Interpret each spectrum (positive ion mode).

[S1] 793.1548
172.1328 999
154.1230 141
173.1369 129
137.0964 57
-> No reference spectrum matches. Formula: undetermined. Small ions: 154.1230 C9H16NO+, 137.0964 C9H13O+. It comes off at 104 s.

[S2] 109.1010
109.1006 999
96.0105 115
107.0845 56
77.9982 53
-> Ion formula probably C8H13+. It comes off at 106 s.

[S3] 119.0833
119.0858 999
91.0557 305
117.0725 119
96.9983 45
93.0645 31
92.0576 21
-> Composition C9H11+; not identified further. It comes off at 108 s.

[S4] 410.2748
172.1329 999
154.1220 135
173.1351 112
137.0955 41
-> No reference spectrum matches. Formula candidates: C19H40NO8+ (78% of fragment height). If C19H40NO8+: fragments: 172.1329 C9H18NO2+, 154.1220 C9H16NO+, 137.0955 C9H13O+. It comes off at 109 s.

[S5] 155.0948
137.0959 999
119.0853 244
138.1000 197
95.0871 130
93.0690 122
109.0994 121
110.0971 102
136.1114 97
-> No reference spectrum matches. Formula: undetermined. Small ions: 110.0971 C7H12N+, 93.0690 C7H9+. It comes off at 115 s.

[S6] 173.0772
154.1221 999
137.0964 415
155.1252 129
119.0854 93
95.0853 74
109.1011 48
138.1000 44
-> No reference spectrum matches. Formula: undetermined. It comes off at 119 s.

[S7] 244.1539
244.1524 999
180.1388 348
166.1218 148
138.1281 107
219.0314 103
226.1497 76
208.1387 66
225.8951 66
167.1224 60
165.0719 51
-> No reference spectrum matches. Formula candidates: C12H22NO4+ (34% of fragment height). Losses from the precursor: CH2O2 + H2O to 180.1388. Small ions: 138.1281 C9H16N+. It comes off at 127 s.

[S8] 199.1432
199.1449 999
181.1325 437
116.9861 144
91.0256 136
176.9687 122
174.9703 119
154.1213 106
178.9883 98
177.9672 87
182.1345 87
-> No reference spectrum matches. Formula: undetermined. Losses from the precursor: H2O to 181.1325, CH3NO to 154.1213. It comes off at 138 s.

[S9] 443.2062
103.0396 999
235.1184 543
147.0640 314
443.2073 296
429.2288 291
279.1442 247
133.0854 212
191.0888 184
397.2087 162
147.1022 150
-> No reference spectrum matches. Formula: undetermined. Small ions: 147.1022 C7H15O3+, 103.0396 C4H7O3+. It comes off at 161 s.

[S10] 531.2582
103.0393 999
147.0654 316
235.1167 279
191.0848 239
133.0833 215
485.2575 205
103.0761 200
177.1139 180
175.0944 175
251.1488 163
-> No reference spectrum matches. Formula: undetermined. Small ions: 103.0761 C5H11O2+, 103.0393 C4H7O3+. It comes off at 174 s.

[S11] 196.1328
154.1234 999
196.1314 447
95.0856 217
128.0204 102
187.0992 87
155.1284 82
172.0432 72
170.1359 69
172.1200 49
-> Composition C11H18NO2+; not identified further. This scan alone may not settle the call. It comes off at 182 s.
Peaks: 95.0856: C7H11+ (loss of C4H7NO2); 154.1234: C9H16NO+ (loss of C2H2O); 196.1314: C11H18NO2+ (precursor)

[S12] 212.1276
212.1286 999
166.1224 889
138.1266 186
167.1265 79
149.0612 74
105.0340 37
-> Composition C11H18NO3+; not identified further. This scan alone may not settle the call. It comes off at 199 s.
Peaks: 105.0340: C7H5O+ (loss of C4H13NO2); 166.1224: C10H16NO+ (loss of CH2O2); 212.1286: C11H18NO3+ (precursor)

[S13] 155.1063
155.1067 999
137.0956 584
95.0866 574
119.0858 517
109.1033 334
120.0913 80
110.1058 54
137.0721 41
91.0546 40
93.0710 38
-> C9H15O2+; most likely C9H14O2 as [M+H]+. No structure assigned. This scan alone may not settle the call. It comes off at 226 s.
Peaks: 91.0546: C7H7+ (loss of C2H8O2); 119.0858: C9H11+ (loss of 2 H2O); 137.0956: C9H13O+ (loss of H2O); 155.1067: C9H15O2+ (precursor)
Candidates for C9H14O2 [M+H]+, with the chance of each: 0.30 Octahydrocoumarin, trans-(-)-, O=C1CCC2CCCCC2O1; 0.16 5-pent-1-enyloxolan-2-one, CCCC=CC1CCC(=O)O1; 0.04 5-(3-methylbut-1-enyl)oxolan-2-one, CC(C)C=CC1CCC(=O)O1; 0.03 5-(2,2-dimethylcyclopropyl)oxolan-2-one, CC1(C)CC1C1CCC(=O)O1; 0.47 something else

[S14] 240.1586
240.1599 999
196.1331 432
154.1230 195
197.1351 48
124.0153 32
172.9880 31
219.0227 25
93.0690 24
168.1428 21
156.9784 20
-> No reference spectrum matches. Formula candidates: C13H22NO3+ (57% of fragment height). If C13H22NO3+: fragment formulas: 196.1331 C11H18NO2+, 154.1230 C9H16NO+, 93.0690 C7H9+. It comes off at 230 s.

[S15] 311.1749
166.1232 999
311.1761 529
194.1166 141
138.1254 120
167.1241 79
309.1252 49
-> C19H23N2O2+; most likely C19H22N2O2 as [M+H]+. No structure assigned. This scan alone may not settle the call. It comes off at 282 s.
Peaks: 166.1232: C10H16NO+ (loss of C9H7NO); 194.1166: C11H16NO2+ (loss of C8H7N); 311.1761: C19H23N2O2+ (precursor)

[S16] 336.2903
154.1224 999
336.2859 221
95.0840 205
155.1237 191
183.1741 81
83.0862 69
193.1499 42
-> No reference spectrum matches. Formula candidates: C21H38NO2+ (34% of fragment height). If right, neutral C21H37NO2, [M+H]+. If C21H38NO2+: fragment formulas: 183.1741 C12H23O+, 154.1224 C9H16NO+, 83.0862 C6H11+. It comes off at 436 s.

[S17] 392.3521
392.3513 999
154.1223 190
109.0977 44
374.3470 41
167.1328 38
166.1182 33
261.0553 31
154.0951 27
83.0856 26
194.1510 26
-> Composition C25H46NO2+; not identified further. It comes off at 494 s.

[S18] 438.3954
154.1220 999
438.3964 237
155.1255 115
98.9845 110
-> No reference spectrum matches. Formula candidates: C27H52NO3+ (36% of fragment height). If right, neutral C27H51NO3, [M+H]+. It comes off at 501 s.

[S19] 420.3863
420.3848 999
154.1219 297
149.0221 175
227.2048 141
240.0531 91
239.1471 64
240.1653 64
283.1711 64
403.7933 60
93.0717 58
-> Ion formula probably C27H50NO2+. This scan alone may not settle the call. It comes off at 526 s.

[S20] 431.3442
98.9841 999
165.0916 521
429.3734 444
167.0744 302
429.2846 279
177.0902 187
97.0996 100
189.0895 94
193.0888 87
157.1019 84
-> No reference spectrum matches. Formula: undetermined. Small ions: 157.1019 C12H13+. It comes off at 565 s.

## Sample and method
Organism: Homo sapiens
Instrument: maXis impact HD
Method: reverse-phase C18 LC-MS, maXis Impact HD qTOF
Material: stool (fecal swab)
Extract: 90% ethanol-water
Study: American Gut Phase 1 - Metabolomics
